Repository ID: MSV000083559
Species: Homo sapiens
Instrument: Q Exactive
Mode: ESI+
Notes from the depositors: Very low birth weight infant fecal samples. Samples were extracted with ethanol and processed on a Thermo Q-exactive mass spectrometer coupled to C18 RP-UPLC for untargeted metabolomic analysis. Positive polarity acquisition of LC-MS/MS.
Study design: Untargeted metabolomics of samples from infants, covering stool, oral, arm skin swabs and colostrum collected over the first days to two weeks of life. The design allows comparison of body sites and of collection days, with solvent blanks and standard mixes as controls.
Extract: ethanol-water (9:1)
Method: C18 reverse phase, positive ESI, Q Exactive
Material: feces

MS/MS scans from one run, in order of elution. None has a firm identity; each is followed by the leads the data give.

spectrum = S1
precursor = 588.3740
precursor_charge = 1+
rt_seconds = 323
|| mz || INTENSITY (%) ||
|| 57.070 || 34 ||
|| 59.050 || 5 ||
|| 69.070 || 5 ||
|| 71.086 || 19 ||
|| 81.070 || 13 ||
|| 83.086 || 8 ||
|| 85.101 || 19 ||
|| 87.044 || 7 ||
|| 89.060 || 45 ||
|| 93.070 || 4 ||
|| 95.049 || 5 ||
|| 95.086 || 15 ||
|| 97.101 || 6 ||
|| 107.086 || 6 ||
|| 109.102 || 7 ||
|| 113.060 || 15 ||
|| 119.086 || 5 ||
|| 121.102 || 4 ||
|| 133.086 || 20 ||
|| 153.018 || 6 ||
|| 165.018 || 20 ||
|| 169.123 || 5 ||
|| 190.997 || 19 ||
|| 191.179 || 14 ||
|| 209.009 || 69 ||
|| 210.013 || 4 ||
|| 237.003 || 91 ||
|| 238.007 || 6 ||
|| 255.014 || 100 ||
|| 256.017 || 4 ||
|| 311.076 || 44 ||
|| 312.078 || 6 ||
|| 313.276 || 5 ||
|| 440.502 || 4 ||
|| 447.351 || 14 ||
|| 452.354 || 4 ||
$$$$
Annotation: By mass alone: 109.102 C8H13+, 107.086 C8H11+, 97.101 C7H13+, 95.086 C7H11+, 89.060 C4H9O2+, 87.044 C4H7O2+, 85.101 C6H13+, 83.086 C6H11+, 81.070 C6H9+, 71.086 C5H11+, 57.070 C4H9+. Possible markers: 89.060 (polyethylene glycol unit).

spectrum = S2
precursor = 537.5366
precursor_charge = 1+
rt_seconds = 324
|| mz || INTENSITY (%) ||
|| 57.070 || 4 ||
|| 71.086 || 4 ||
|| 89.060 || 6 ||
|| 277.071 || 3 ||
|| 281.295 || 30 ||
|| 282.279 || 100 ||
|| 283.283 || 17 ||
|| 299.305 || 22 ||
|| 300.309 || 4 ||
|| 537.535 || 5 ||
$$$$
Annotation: [M+H]+ of C34H68N2O2; a weak lead is N-[2-(hexadecanoylamino)ethyl]hexadecanamide, CCCCCCCCCCCCCCCC(=O)NCCNC(=O)CCCCCCCCCCCCCCC or something close to it. Likely class: Fatty Acyls. Confidence 0.67.
Chance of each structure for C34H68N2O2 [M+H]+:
  0.67 N-[2-(hexadecanoylamino)ethyl]hexadecanamide, CCCCCCCCCCCCCCCC(=O)NCCNC(=O)CCCCCCCCCCCCCCC
  0.33 not listed
Annotated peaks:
  537.535: precursor
  299.305: C18H39N2O+
  282.279: C18H36NO+
  281.295: C18H37N2+

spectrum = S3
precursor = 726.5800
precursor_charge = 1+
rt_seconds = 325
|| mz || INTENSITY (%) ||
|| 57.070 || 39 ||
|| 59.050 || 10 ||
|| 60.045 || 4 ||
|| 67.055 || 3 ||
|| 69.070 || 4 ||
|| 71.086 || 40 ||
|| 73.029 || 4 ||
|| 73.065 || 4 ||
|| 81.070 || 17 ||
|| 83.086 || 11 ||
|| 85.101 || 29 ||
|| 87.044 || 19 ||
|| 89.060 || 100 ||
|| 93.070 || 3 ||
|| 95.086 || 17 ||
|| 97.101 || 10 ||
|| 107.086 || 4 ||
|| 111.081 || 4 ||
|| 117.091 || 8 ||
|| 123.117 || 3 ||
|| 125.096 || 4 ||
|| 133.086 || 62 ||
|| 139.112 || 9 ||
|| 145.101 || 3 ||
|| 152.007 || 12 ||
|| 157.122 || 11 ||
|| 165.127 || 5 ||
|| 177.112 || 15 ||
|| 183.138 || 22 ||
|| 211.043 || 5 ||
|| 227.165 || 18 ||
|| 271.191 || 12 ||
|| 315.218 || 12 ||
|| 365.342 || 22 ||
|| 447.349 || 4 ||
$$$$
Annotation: By mass alone: 97.101 C7H13+, 95.086 C7H11+, 89.060 C4H9O2+, 87.044 C4H7O2+, 85.101 C6H13+, 83.086 C6H11+, 81.070 C6H9+, 71.086 C5H11+, 59.050 C3H7O+, 57.070 C4H9+. Possible markers: 89.060 (polyethylene glycol unit).

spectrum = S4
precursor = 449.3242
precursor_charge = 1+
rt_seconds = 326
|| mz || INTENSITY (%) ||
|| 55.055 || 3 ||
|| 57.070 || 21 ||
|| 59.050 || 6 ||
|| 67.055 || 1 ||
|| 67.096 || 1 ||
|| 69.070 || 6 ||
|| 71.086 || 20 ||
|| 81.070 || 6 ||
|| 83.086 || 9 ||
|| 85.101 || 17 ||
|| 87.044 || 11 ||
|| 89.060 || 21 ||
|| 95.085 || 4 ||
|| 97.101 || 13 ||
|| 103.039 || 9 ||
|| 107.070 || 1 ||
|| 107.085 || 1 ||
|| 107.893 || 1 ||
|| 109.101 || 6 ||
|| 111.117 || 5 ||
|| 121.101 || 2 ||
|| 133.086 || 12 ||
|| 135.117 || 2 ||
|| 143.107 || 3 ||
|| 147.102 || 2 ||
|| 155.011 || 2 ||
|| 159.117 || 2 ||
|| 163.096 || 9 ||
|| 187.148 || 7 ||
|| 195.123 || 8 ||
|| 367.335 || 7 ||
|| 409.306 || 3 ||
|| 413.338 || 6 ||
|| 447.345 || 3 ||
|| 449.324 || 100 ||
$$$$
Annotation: Ion formula probably C25H46NaO5+. This scan alone may not settle the call. Confidence 0.72.
Annotated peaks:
  449.324: precursor
  195.123: C8H19O5+
  187.148: C14H19+
  163.096: C7H15O4+
  159.117: C12H15+
  147.102: C7H15O3+
  143.107: C8H15O2+
  135.117: C10H15+
  121.101: C9H13+
  111.117: C8H15+
  109.101: C8H13+
  107.085: C8H11+
  107.070: C4H11O3+
  103.039: C4H7O3+
  97.101: C7H13+
  95.085: C7H11+
  87.044: C4H7O2+
  85.101: C6H13+
  83.086: C6H11+
  81.070: C6H9+
  71.086: C5H11+
  69.070: C5H9+
  67.055: C5H7+
  59.050: C3H7O+
  57.070: C4H9+
  55.055: C4H7+

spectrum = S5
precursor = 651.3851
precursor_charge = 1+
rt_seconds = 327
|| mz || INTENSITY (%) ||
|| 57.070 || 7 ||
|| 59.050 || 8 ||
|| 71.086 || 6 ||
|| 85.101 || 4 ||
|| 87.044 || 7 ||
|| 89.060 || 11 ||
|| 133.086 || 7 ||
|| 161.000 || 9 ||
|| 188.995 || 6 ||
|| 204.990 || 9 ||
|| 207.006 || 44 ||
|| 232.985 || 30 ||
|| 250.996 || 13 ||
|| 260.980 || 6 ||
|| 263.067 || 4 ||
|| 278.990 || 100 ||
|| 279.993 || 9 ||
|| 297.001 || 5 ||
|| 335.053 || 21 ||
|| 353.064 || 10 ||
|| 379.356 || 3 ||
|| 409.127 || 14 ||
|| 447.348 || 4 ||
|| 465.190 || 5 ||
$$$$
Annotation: By mass alone: 89.060 C4H9O2+, 87.044 C4H7O2+, 71.086 C5H11+, 59.050 C3H7O+, 57.070 C4H9+.

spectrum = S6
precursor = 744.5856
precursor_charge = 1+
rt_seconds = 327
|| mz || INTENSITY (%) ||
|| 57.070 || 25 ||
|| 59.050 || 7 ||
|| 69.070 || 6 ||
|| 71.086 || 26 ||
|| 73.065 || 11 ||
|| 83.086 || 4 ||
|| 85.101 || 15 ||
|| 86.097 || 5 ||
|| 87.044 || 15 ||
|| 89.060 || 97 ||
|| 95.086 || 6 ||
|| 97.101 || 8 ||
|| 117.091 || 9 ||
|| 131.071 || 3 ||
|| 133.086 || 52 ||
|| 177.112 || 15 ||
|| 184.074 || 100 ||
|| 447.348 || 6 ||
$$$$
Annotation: By mass alone: 97.101 C7H13+, 95.086 C7H11+, 89.060 C4H9O2+, 87.044 C4H7O2+, 86.097 C5H12N+, 85.101 C6H13+, 71.086 C5H11+, 69.070 C5H9+, 59.050 C3H7O+, 57.070 C4H9+. Possible markers: 89.060 (polyethylene glycol unit).

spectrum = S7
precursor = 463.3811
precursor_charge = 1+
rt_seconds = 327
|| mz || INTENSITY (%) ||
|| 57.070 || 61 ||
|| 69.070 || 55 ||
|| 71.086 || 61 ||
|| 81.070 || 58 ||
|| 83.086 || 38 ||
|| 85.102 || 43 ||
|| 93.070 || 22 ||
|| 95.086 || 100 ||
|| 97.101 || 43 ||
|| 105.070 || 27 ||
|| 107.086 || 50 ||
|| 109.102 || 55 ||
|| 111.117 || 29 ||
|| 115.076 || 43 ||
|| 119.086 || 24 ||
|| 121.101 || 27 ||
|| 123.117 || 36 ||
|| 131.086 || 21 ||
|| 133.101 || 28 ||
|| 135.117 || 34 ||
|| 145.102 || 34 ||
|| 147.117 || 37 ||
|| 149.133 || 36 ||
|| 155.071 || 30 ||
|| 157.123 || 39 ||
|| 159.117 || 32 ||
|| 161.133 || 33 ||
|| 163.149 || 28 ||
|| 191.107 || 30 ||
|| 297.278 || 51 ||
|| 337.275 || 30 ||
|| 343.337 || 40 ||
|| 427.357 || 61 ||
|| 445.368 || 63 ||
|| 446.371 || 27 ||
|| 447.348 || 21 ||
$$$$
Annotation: Likely formula C29H50O4 ([M+H]+, ion C29H51O4+). This scan alone may not settle the call. Confidence 0.81.
Chance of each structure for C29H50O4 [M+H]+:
  0.17 CCC(CCC(C)C1CCC2C3COC(=O)C4CC(O)C(O)CC4(C)C3CCC12C)C(C)C
  0.11 5alpha,6beta-dihydroxycholestan-3beta-yl acetate, CC(=O)OC1CCC2(C)C3CCC4(C)C(C(C)CCCC(C)C)CCC4C3CC(O)C2(O)C1
  0.04 CC(=O)C12OC(C)(CCCC(C)CCCC(C)CCCC(C)C)CCC1(O)C(=O)C(C)=C2C
  0.04 COC(=O)CC1CCC2C(CCC3(C)C(C(C)CCCC(C)C)CCC23)C1(C)CC(=O)OC
  0.03 CC(=O)OC1CC2C3CCC(C(C)CCCC(C)C)C3(C)CCC2C2(C)CCC(O)CC12O
  0.61 not listed
Annotated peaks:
  447.348: C28H47O4+ loss of CH4
  445.368: C29H49O3+ loss of H2O
  427.357: C29H47O2+ loss of 2 H2O
  343.337: C25H43+
  337.275: C21H37O3+
  297.278: C19H37O2+
  191.107: C12H15O2+
  163.149: C12H19+
  161.133: C12H17+
  159.117: C12H15+
  157.123: C9H17O2+
  155.071: C8H11O3+
  149.133: C11H17+
  147.117: C11H15+
  145.102: C11H13+
  135.117: C10H15+
  133.101: C10H13+
  131.086: C10H11+
  123.117: C9H15+
  121.101: C9H13+
  119.086: C9H11+
  115.076: C6H11O2+
  111.117: C8H15+
  109.102: C8H13+
  107.086: C8H11+
  105.070: C8H9+
  97.101: C7H13+
  95.086: C7H11+
  93.070: C7H9+
  85.102: C6H13+
  83.086: C6H11+
  81.070: C6H9+
  71.086: C5H11+
  69.070: C5H9+
  57.070: C4H9+

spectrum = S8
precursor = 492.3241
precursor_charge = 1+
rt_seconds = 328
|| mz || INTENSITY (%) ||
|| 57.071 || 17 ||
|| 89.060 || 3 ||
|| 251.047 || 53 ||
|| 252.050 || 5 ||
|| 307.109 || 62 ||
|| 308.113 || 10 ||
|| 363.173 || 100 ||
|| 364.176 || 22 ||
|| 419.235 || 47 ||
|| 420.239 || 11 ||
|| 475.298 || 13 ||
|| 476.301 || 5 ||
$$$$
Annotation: [M+NH4]+ of C28H43O4P; best candidate, uncertain: bis(2,4-ditert-butylphenyl) hydrogen phosphate, CC(C)(C)c1ccc(OP(=O)(O)Oc2ccc(C(C)(C)C)cc2C(C)(C)C)c(C(C)(C)C)c1. Likely class: Organic phosphoric acids and derivatives. Confidence 0.64.
Chance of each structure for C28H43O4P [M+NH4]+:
  0.64 bis(2,4-ditert-butylphenyl) hydrogen phosphate, CC(C)(C)c1ccc(OP(=O)(O)Oc2ccc(C(C)(C)C)cc2C(C)(C)C)c(C(C)(C)C)c1
  0.04 bis(2,6-ditert-butylphenyl) hydrogen phosphate, CC(C)(C)c1cccc(C(C)(C)C)c1OP(=O)(O)Oc1c(C(C)(C)C)cccc1C(C)(C)C
  0.03 bis(3,5-ditert-butylphenyl) hydrogen phosphate, CC(C)(C)c1cc(OP(=O)(O)Oc2cc(C(C)(C)C)cc(C(C)(C)C)c2)cc(C(C)(C)C)c1
  0.29 not listed
Annotated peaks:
  475.298: C28H44O4P+ loss of NH3
  419.235: C24H36O4P+ loss of C4H11N
  363.173: C20H28O4P+
  307.109: C16H20O4P+
  251.047: C12H12O4P+
  57.071: C4H9+

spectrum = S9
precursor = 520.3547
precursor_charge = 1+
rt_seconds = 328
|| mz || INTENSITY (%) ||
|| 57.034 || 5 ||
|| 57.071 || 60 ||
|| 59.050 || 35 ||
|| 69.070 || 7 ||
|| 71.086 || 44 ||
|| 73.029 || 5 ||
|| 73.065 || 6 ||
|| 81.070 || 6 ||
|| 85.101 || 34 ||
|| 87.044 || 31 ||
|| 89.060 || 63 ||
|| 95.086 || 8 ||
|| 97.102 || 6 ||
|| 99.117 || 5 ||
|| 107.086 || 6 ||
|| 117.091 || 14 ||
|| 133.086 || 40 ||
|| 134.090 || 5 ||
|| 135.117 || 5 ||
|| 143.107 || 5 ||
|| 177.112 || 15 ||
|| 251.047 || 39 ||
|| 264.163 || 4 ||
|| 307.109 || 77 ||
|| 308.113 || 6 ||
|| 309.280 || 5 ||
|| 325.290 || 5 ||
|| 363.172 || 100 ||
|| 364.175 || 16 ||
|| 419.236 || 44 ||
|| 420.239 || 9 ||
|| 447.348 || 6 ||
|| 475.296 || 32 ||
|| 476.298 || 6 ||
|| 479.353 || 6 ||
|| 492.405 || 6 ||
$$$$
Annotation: Likely formula C30H47O4P ([M+NH4]+, ion C30H51NO4P+). Confidence 0.75.
Chance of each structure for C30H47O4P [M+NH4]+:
  0.45 bis(2,4-ditert-butylphenyl) ethyl phosphate, CCOP(=O)(Oc1ccc(C(C)(C)C)cc1C(C)(C)C)Oc1ccc(C(C)(C)C)cc1C(C)(C)C
  0.55 not listed
Annotated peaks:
  475.296: C28H44O4P+ loss of C2H7N
  419.236: C24H36O4P+
  363.172: C20H28O4P+
  325.290: C24H37+
  307.109: C16H20O4P+
  251.047: C12H12O4P+
  135.117: C10H15+
  107.086: C8H11+
  99.117: C7H15+
  97.102: C7H13+
  95.086: C7H11+
  85.101: C6H13+
  81.070: C6H9+
  73.065: C4H9O+
  71.086: C5H11+
  69.070: C5H9+
  59.050: C3H7O+
  57.071: C4H9+
  57.034: C3H5O+

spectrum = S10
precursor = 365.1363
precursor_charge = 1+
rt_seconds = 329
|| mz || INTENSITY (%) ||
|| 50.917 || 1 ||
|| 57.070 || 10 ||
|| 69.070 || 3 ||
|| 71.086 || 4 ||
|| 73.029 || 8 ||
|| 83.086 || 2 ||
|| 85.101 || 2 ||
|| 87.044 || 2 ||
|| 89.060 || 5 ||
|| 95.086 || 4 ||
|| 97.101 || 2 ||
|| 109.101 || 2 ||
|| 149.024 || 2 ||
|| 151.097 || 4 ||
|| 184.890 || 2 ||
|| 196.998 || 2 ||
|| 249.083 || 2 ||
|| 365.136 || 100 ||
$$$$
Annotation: [M+Na]+ of C20H22O5; best candidate, uncertain: Di(propylene glycol) dibenzoate, CC(COCC(C)OC(=O)c1ccccc1)OC(=O)c1ccccc1. Likely class: Benzene and substituted derivatives. Another ion of the same compound would help confirm this. Confidence 0.55.
Annotated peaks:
  365.136: precursor
  151.097: C6H15O4+
  149.024: C8H5O3+
  109.101: C8H13+
  97.101: C7H13+
  95.086: C7H11+
  87.044: C4H7O2+
  85.101: C6H13+
  83.086: C6H11+
  73.029: C3H5O2+
  71.086: C5H11+
  69.070: C5H9+
  57.070: C4H9+

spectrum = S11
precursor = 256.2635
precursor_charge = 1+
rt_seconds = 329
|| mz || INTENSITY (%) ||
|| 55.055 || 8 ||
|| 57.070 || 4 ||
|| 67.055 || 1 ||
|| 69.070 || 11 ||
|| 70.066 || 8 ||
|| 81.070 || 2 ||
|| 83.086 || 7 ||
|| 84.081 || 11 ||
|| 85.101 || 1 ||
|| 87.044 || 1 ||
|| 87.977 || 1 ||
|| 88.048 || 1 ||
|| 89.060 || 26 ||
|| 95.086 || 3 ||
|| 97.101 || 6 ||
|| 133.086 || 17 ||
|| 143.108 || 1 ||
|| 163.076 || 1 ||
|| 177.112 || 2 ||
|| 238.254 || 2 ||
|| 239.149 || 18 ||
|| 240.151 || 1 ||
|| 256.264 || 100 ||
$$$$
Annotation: Likely formula C16H33NO ([M+H]+, ion C16H34NO+).

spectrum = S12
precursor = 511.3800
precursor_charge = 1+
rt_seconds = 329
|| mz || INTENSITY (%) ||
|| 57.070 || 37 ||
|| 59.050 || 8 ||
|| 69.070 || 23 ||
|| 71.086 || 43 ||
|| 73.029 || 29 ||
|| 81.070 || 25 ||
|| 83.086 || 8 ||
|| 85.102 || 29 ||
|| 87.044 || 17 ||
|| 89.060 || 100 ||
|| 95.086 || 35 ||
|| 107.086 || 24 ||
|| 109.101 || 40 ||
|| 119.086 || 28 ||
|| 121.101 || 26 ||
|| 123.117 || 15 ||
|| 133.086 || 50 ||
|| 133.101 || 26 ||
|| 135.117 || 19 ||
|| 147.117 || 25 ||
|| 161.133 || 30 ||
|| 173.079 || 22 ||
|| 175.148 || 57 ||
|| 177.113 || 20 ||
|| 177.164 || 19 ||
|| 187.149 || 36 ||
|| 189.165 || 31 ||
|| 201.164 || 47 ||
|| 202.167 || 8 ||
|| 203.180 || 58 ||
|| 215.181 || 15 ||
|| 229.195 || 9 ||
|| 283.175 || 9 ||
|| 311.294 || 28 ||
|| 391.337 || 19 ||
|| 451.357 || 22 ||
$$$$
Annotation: Ion formula probably C33H51O4+. This scan alone may not settle the call. Confidence 0.84.
Annotated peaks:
  451.357: C31H47O2+ loss of C2H4O2
  391.337: C29H43+
  311.294: C20H39O2+
  229.195: C17H25+
  215.181: C16H23+
  203.180: C15H23+
  201.164: C15H21+
  189.165: C14H21+
  187.149: C14H19+
  177.164: C13H21+
  175.148: C13H19+
  161.133: C12H17+
  147.117: C11H15+
  135.117: C10H15+
  133.101: C10H13+
  123.117: C9H15+
  121.101: C9H13+
  119.086: C9H11+
  109.101: C8H13+
  107.086: C8H11+
  95.086: C7H11+
  87.044: C4H7O2+
  85.102: C6H13+
  83.086: C6H11+
  81.070: C6H9+
  73.029: C3H5O2+
  71.086: C5H11+
  69.070: C5H9+
  59.050: C3H7O+
  57.070: C4H9+

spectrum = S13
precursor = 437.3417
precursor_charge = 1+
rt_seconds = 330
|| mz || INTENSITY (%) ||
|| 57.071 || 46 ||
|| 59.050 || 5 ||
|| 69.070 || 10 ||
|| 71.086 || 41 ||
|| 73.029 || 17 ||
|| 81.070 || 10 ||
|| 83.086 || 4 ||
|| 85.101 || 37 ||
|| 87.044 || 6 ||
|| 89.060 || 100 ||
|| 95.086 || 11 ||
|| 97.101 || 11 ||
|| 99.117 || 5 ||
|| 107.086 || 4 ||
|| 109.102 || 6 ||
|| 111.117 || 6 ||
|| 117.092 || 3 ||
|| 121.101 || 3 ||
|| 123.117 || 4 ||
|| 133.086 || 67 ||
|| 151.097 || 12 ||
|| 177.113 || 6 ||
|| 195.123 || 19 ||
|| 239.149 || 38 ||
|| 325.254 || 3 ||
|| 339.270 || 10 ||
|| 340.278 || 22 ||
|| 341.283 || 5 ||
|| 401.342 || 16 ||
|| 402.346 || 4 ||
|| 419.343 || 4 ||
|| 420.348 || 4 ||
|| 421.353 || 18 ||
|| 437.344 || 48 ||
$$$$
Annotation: Ion formula probably C30H45O2+. Another ion of the same compound would help confirm this. Confidence 0.81.
Annotated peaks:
  437.344: precursor
  340.278: C24H36O+•
  339.270: C24H35O+ loss of C6H10O
  111.117: C8H15+
  109.102: C8H13+
  107.086: C8H11+
  99.117: C7H15+
  97.101: C7H13+
  95.086: C7H11+
  87.044: C4H7O2+
  85.101: C6H13+
  83.086: C6H11+
  81.070: C6H9+
  73.029: C3H5O2+
  71.086: C5H11+
  69.070: C5H9+
  59.050: C3H7O+
  57.071: C4H9+

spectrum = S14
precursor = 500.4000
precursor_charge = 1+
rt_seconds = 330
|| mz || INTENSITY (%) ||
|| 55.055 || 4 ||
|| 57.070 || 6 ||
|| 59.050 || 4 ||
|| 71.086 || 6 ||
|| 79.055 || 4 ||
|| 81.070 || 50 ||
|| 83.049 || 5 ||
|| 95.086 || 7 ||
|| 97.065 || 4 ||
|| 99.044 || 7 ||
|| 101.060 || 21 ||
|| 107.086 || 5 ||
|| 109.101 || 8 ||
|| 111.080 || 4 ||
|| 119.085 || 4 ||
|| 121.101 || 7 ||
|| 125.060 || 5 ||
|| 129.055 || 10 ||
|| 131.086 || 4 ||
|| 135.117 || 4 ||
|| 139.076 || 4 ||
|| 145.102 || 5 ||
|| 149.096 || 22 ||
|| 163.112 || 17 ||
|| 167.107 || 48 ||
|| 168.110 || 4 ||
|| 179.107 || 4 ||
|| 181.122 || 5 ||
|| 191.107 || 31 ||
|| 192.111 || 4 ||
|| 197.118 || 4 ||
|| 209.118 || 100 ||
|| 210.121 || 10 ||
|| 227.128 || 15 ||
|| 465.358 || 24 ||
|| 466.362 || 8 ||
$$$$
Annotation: By mass alone: 121.101 C9H13+, 109.101 C8H13+, 107.086 C8H11+, 95.086 C7H11+, 81.070 C6H9+, 71.086 C5H11+, 57.070 C4H9+.

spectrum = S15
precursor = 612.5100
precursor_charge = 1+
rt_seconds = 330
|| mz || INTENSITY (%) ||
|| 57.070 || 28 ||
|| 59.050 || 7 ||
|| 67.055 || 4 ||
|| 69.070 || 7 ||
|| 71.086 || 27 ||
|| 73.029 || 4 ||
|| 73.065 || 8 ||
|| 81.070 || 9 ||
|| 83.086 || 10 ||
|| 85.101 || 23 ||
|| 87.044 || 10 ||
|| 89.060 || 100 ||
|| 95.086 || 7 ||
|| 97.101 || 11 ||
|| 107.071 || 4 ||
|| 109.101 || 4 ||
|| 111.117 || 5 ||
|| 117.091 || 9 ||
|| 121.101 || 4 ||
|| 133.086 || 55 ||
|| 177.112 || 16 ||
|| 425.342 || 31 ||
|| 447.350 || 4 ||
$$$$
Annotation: Likely formula C32H66O9 ([M+NH4]+, ion C32H70NO9+). Confidence 0.85.
Chance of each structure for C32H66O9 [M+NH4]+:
  0.47 CCCCCCCCCCCCCCCCOCCOCCOCCOCCOCCOCCOCCOCCO
  0.53 not listed
Annotated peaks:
  121.101: C9H13+
  117.091: C6H13O2+
  111.117: C8H15+
  97.101: C7H13+
  95.086: C7H11+
  87.044: C4H7O2+
  85.101: C6H13+
  83.086: C6H11+
  81.070: C6H9+
  73.065: C4H9O+
  71.086: C5H11+
  69.070: C5H9+
  67.055: C5H7+
  59.050: C3H7O+
  57.070: C4H9+

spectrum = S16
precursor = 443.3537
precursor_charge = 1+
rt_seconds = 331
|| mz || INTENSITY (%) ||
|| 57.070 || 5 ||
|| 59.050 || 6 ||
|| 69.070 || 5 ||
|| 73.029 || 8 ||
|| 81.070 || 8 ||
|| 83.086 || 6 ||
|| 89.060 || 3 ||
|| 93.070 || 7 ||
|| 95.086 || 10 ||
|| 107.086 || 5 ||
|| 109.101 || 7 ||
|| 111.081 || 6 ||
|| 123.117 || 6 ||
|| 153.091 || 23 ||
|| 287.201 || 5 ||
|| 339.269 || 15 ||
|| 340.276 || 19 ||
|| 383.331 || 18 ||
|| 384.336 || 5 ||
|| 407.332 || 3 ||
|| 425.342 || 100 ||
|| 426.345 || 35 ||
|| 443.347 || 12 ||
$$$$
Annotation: Likely formula C29H46O3 ([M+H]+, ion C29H47O3+). Confidence 0.83.
Chance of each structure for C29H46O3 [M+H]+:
  0.24 7-Oxocholesteryl acetate, CC(=O)OC1CCC2(C)C(=CC(=O)C3C2CCC2(C)C(C(C)CCCC(C)C)CCC32)C1
  0.04 CC(=O)C1(O)CCC2(C)C(=CC(=O)C3C2CCC2(C)C(C(C)CCCC(C)C)CCC32)C1
  0.72 not listed
Annotated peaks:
  425.342: C29H45O2+ loss of H2O
  383.331: C27H43O+ loss of C2H4O2
  340.276: C24H36O+•
  339.269: C24H35O+
  287.201: C19H27O2+
  153.091: C9H13O2+
  123.117: C9H15+
  111.081: C7H11O+
  109.101: C8H13+
  107.086: C8H11+
  95.086: C7H11+
  93.070: C7H9+
  83.086: C6H11+
  81.070: C6H9+
  73.029: C3H5O2+
  69.070: C5H9+
  59.050: C3H7O+
  57.070: C4H9+
